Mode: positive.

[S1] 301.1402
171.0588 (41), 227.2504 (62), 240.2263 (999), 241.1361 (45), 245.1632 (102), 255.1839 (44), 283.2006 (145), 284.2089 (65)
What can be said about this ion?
Ion formula C16H22NaO4+; adduct and structure open. A better scan would help confirm this. Eluted at 13.0 min.

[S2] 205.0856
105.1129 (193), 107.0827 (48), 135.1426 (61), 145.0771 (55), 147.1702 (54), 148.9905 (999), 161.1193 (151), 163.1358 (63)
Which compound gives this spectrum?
Ion formula probably C12H13O3+. A better scan would help confirm this. Much of the strong signal is not assigned to this ion. Eluted at 13.2 min.

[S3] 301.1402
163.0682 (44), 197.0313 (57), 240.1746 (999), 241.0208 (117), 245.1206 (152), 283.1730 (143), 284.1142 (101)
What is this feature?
Ion formula C16H22NaO4+; adduct and structure open. This ion alone may not settle the call. Eluted at 13.4 min.

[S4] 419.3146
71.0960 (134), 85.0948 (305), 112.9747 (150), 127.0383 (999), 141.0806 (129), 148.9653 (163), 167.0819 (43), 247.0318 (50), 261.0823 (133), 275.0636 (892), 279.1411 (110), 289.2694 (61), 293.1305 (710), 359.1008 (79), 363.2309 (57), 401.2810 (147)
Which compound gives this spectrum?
Ion formula probably C26H43O4+. Much of the strong signal is not assigned to this ion. Eluted at 13.0 min.

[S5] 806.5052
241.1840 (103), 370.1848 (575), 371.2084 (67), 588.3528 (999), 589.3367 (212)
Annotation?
C48H69N3NaO6+; most likely C48H69N3O6 as [M+Na]+. No structure assigned. A better scan would help confirm this. (p = 0.75). Eluted at 14.2 min.
Assigned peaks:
370.1848: C19H27N2NaO4+•
371.2084: C23H28N2NaO+
588.3528: C34H49N2NaO5+•
589.3367: C34H48NNaO6+•
Chance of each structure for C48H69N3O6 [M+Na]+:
Irganox 3114, CC(C)(C)c1cc(Cn2c(=O)n(Cc3cc(C(C)(C)C)c(O)c(C(C)(C)C)c3)c(=O)n(Cc3cc(C(C)(C)C)c(O)c(C(C)(C)C)c3)c2=O)cc(C(C)(C)C)c1O: 30%
not listed: 70%

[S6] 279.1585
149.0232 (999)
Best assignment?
C16H23O4+; most likely C16H22O4 as [M+H]+. No structure assigned. (p = 0.79). Eluted at 12.9 min.
Assigned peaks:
149.0232: C8H5O3+ loss of C8H18O
Chance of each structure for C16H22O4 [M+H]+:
Dibutyl phthalate, CCCCOC(=O)c1ccccc1C(=O)OCCCC: 30%
Diisobutyl phthalate, CC(C)COC(=O)c1ccccc1C(=O)OCC(C)C: 7%
Octyl hydrogen phthalate, CCCCCCCCOC(=O)c1ccccc1C(=O)O: 6%
not listed: 57%

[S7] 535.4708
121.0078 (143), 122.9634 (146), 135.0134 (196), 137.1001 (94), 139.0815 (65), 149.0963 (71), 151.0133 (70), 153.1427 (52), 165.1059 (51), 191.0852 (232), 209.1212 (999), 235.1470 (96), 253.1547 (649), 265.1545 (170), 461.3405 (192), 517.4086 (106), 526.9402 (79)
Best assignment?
Ion formula C34H63O4+; adduct and structure open. A better scan would help confirm this. Eluted at 13.6 min.

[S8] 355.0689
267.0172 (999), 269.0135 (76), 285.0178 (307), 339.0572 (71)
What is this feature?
Likely siloxane background ion. A better scan would help confirm this. (p = 0.93). Eluted at 13.6 min.

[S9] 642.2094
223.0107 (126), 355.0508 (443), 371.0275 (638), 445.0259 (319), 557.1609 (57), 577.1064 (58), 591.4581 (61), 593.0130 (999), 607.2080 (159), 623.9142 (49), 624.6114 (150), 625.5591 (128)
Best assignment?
Likely siloxane background ion. A better scan would help confirm this. (p = 0.93). Eluted at 13.1 min.

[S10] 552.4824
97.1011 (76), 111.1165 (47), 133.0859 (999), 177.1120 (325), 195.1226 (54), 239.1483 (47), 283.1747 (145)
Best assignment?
[M+NH4]+ of C30H62O7; a weak lead is CCCCCCCCCCCCCCCCCCOCCOCCOCCOCCOCCOCCO or something close to it. (p = 0.56). Eluted at 13.1 min.
Assigned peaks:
97.1011: C7H13+
111.1165: C8H15+
195.1226: C8H19O5+
239.1483: C10H23O6+
283.1747: C12H27O7+
Chance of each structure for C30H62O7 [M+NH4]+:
CCCCCCCCCCCCCCCCCCOCCOCCOCCOCCOCCOCCO: 56%
not listed: 44%

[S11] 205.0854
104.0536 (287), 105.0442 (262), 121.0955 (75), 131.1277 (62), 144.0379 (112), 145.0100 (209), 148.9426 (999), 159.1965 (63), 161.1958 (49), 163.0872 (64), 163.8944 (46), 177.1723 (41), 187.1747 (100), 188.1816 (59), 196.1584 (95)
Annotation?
Ion formula probably C12H13O3+. A better scan would help confirm this. Much of the strong signal is not assigned to this ion. Eluted at 13.6 min.

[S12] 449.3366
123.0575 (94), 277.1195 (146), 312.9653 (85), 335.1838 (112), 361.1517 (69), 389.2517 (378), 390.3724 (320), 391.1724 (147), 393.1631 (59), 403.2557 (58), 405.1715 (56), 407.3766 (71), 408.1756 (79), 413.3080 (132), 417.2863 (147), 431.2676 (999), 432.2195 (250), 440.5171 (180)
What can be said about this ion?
Ion formula probably C26H45N2O4+. A better scan would help confirm this. Much of the strong signal is not assigned to this ion. Eluted at 12.9 min.

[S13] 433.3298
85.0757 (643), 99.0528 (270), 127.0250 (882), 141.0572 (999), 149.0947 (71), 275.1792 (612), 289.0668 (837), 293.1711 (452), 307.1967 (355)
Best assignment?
Ion formula probably C27H45O4+. A better scan would help confirm this. Much of the strong signal is not assigned to this ion. Eluted at 14.2 min.

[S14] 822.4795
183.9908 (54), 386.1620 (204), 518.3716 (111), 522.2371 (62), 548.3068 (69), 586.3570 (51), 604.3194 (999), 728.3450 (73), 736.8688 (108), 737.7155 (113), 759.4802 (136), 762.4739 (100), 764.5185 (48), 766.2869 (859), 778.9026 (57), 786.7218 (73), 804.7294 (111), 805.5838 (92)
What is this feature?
Ion formula probably C48H69KN3O6+. This ion alone may not settle the call. (p = 0.57). Eluted at 14.2 min.
Assigned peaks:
386.1620: C22H25KN3O+
518.3716: C28H53KN3O3+
604.3194: C38H47KNO3+
762.4739: C47H67KN2O4+•

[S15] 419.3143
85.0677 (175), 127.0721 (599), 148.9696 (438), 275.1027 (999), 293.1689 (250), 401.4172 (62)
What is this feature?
Ion formula probably C26H43O4+. A better scan would help confirm this. Much of the strong signal is not assigned to this ion. Eluted at 14.0 min.

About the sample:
Acquired on: LTQ Velos ETD
Study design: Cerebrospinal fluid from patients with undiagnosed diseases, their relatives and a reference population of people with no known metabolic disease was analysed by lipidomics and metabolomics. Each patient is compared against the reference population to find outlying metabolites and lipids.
Method: LC-MS/MS lipidomics, positive mode
Run type: pooled QC
Title: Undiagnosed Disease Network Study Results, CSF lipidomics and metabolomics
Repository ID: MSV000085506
